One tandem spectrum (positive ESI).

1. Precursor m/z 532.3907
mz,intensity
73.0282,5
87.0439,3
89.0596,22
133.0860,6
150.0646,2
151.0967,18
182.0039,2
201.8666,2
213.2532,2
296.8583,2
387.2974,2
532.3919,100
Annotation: Fragments with one fitting formula: 151.0967 C6H15O4+, 89.0596 C4H9O2+, 87.0439 C4H7O2+, 73.0282 C3H5O2+. Possible markers: 89.0596 (polyethylene glycol unit). Eluted at 12.4 min.

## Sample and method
Source: Escherichia coli
Mass spectrometer: Orbitrap ID-X
Study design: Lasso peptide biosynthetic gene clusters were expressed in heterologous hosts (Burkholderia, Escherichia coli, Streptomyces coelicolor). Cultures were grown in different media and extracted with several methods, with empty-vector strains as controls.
Extract: XAD resin
Method: Orbitrap ID-X LC-MS/MS
Title: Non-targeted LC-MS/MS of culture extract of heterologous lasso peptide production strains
